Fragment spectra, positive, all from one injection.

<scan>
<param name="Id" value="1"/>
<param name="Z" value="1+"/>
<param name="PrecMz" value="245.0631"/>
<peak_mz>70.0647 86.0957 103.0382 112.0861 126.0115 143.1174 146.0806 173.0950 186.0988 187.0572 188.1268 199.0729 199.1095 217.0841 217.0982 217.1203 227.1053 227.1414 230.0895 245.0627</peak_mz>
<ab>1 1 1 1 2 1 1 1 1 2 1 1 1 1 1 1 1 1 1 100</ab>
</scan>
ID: Small ions: 103.0382 C4H7O3+, 70.0647 C4H8N+. Commonly read as 70.0647 (proline immonium), though other structures fit. Retention time: 97 s.

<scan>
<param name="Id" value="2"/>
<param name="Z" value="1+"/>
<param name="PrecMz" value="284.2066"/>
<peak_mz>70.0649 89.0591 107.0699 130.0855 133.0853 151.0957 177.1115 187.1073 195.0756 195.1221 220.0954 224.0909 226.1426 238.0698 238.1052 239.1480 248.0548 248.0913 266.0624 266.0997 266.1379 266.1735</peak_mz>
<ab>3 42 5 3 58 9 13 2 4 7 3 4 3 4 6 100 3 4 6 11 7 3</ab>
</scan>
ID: Mass differences fit C2H7N to 239.1480. Assigned ions: 239.1480 C10H23O6+, 195.1221 C8H19O5+, 151.0957 C6H15O4+, 133.0853 C6H13O3+, 107.0699 C4H11O3+, 89.0591 C4H9O2+. Ion C12H30NO6+, likely [M+NH4]+ of C12H26O6; structure open. Class: Organooxygen compounds. Confidence 0.88. Retention time: 102 s.
Chance of each structure for C12H26O6 [M+NH4]+: 3,6,9,12,15-Pentaoxaheptadecan-1-ol, CCOCCOCCOCCOCCOCCO: 50%; other: 50%

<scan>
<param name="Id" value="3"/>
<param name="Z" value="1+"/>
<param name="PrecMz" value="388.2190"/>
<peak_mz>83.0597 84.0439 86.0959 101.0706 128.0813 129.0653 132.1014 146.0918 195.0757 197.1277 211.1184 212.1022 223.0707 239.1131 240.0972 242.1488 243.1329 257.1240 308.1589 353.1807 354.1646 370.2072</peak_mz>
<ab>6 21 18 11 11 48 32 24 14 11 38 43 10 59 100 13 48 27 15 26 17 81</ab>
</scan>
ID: Mass differences fit H2O to 370.2072, H2O + NH3 to 353.1807. Fragment formulas: 370.2072 C16H28N5O5+, 240.0972 C10H14N3O4+, 239.1131 C10H15N4O3+, 129.0653 C5H9N2O2+. [M+H]+ of C16H29N5O6; a weak lead is Gln-Gln-Ile, CCC(C)C(NC(=O)C(CCC(N)=O)NC(=O)C(N)CCC(N)=O)C(=O)O or something close to it. Confidence 0.51. Retention time: 104 s.
Chance of each structure for C16H29N5O6 [M+H]+: Gln-Gln-Leu, CC(C)CC(NC(=O)C(CCC(N)=O)NC(=O)C(N)CCC(N)=O)C(=O)O: 28%; Gln-Gln-Ile, CCC(C)C(NC(=O)C(CCC(N)=O)NC(=O)C(N)CCC(N)=O)C(=O)O: 15%; other: 57%

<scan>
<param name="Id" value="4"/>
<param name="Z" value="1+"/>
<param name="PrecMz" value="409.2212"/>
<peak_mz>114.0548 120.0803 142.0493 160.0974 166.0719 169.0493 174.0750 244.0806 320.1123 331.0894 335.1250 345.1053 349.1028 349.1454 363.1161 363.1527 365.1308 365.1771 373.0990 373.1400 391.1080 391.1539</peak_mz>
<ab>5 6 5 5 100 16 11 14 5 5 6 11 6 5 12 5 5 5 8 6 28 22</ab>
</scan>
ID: Small ions: 166.0719 C6H8N5O+, 142.0493 C6H8NO3+, 120.0803 C8H10N+, 114.0548 C5H8NO2+. Retention time: 105 s.

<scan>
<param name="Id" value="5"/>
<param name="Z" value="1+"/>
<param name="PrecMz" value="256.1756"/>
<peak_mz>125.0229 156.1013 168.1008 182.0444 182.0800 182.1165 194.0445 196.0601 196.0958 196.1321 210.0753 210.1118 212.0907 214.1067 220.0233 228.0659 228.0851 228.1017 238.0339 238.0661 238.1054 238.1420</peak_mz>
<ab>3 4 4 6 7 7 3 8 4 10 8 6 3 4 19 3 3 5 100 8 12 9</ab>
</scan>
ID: Best ion formula, uncertain: C10H26NO6+. This ion alone may not settle the call. Retention time: 106 s.

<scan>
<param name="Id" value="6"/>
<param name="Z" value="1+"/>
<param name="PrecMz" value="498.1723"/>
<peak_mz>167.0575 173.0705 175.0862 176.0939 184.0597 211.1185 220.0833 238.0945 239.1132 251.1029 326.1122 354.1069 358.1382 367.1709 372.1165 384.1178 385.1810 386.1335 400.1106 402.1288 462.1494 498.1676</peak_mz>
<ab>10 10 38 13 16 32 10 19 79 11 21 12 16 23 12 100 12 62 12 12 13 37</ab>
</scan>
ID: Probably not a sample metabolite as such: calcium adduct ion, CaC17H34N2O12+. Confidence 0.53. Retention time: 113 s.

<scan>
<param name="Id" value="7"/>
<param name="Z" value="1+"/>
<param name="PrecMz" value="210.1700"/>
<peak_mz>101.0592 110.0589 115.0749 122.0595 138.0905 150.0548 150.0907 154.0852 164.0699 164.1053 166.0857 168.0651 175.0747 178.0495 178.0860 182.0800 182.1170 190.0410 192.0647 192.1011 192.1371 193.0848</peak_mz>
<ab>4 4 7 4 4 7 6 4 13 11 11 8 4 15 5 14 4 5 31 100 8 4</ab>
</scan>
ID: Best ion formula, uncertain: C9H24NO4+. This ion alone may not settle the call. Retention time: 116 s.

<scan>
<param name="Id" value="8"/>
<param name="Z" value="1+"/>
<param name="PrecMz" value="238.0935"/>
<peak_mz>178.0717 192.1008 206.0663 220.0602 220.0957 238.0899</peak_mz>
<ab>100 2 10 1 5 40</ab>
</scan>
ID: Mass differences fit CH4O to 206.0663, C2H4O2 to 178.0717. Best ion formula, uncertain: C9H12N5O3+. Confidence 0.67. Retention time: 117 s.
Chance of each structure for C9H11N5O3 [M+H]+: COC(=O)C(C)Nc1nc2nc[nH]c2c(=O)[nH]1 (in silico): 14%; other: 86%

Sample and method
Source given for the study: environmental samples
MS platform: LTQ Orbitrap Elite
Study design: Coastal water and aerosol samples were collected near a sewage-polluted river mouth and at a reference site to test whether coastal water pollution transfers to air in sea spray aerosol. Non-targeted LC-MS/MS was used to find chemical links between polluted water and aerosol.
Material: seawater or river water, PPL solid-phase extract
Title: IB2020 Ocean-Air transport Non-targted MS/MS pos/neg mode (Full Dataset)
